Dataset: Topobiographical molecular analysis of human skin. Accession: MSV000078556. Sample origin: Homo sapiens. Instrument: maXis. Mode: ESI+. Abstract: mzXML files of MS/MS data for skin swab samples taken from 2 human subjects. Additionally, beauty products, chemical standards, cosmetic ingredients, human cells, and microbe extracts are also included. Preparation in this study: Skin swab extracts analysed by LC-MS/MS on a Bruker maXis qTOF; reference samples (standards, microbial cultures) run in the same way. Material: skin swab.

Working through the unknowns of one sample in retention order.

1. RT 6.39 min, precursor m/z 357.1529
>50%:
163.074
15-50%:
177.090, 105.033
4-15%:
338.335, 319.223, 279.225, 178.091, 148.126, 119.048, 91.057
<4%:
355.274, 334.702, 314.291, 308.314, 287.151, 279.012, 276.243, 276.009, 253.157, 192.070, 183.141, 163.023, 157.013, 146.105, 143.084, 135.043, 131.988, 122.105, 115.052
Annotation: Tentative composition C17H25O8+. The call may need more than this one scan.
Peaks:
  105.033 C7H5O+
  119.048 C8H7O+
  163.074 C10H11O2+
  177.090 C11H13O2+

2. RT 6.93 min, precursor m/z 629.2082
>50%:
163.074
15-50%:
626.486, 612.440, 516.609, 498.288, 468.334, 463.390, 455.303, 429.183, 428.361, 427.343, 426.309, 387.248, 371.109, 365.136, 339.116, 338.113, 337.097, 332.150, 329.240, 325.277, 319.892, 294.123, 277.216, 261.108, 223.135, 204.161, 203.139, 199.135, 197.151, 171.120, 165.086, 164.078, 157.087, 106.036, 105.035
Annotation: Tentative composition C26H38NaO16+. Another ion of the same compound would help confirm this.
Peaks:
  165.086 C8H14NaO2+
  203.139 C12H20NaO+
  329.240 C20H34NaO2+
  365.136 C13H26NaO10+
  371.109 C18H20NaO7+
  429.183 C22H30NaO7+

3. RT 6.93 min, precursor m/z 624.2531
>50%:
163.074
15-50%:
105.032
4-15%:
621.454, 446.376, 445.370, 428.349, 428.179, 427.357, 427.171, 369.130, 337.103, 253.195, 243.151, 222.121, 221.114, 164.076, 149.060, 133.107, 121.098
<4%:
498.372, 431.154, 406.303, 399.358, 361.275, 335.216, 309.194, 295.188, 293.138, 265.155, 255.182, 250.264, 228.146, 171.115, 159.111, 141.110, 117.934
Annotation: Tentative composition C26H42NO16+. This scan alone may not settle the call.
Peaks:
  105.032 C7H5O+
  149.060 C9H9O2+
  163.074 C10H11O2+
  221.114 C13H17O3+
  253.195 C19H25+
  337.103 C20H17O5+
  427.171 C24H27O7+

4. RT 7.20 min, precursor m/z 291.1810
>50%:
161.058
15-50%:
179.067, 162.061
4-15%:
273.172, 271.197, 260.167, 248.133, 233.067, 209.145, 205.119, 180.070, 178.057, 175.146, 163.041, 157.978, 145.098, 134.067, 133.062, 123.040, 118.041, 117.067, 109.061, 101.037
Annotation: Tentative composition C15H23N4O2+.
Peaks:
  101.037 C8H5+
  117.067 C9H9+
  145.098 C6H13N2O2+
  161.058 C10H9O2+
  175.146 C13H19+
  273.172 C15H21N4O+
Possible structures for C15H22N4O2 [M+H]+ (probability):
  COc1ccc(C=CC(=O)NCCCCNC(=N)N)cc1 (in silico) (0.16)
  not listed (0.84)

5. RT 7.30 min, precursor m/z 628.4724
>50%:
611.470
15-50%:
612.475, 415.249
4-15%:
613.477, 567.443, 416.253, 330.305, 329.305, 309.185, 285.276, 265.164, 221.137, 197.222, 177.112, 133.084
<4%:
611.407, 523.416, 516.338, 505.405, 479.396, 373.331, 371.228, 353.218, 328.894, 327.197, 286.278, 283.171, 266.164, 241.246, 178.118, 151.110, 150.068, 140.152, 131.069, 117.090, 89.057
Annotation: Tentative composition C34H66N3O5S+.
Peaks:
  265.164 C16H25OS+
  285.276 C18H37O2+
  329.305 C20H41O3+
  415.249 C22H39O5S+
Possible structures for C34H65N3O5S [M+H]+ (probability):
  Squalamine, CC(C)C(CCC(C)C1CCC2C3C(O)CC4CC(NCCCNCCCCN)CCC4(C)C3CCC12C)OS(=O)(=O)O (0.36)
  not listed (0.64)

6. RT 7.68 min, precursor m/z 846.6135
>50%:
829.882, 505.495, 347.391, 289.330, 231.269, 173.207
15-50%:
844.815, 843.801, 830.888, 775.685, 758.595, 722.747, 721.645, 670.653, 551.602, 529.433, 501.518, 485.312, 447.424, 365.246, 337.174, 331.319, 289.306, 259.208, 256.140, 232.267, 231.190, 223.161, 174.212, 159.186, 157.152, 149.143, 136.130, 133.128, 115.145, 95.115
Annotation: Tentative composition C46H89NO10P+. This scan alone may not settle the call.

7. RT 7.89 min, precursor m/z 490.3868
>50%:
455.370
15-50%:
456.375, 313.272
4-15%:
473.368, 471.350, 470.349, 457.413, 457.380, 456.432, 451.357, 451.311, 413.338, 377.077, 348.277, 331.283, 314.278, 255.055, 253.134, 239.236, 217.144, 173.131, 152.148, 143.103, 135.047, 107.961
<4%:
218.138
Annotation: Tentative composition C30H52NO4+. Another ion of the same compound would help confirm this.
Peaks:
  173.131 C13H17+
  217.144 C11H21O4+
  239.236 C16H31O+
  313.272 C19H37O3+
  331.283 C19H39O4+
  413.338 C28H45O2+

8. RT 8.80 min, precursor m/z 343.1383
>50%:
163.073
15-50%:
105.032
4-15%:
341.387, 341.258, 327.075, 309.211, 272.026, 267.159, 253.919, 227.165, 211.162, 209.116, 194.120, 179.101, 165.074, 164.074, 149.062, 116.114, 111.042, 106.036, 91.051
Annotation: Likely formula C16H22O8 ([M+H]+, ion C16H23O8+). This scan alone may not settle the call.
Peaks:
  105.032 C7H5O+
  111.042 C6H7O2+
  163.073 C10H11O2+
  209.116 C12H17O3+
  227.165 C13H23O3+

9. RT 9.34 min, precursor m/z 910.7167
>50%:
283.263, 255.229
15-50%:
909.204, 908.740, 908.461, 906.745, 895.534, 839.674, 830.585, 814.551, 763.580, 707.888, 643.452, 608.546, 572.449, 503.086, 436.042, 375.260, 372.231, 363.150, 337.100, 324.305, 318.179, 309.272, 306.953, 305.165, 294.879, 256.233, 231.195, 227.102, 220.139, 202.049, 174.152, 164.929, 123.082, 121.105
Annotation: Tentative composition C56H96NO8+. Another ion of the same compound would help confirm this.

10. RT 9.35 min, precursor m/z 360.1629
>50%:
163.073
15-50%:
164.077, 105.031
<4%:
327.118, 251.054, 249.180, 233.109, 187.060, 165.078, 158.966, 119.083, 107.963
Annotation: Tentative composition C16H26NO8+. This scan alone may not settle the call.
Peaks:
  105.031 C7H5O+
  163.073 C10H11O2+
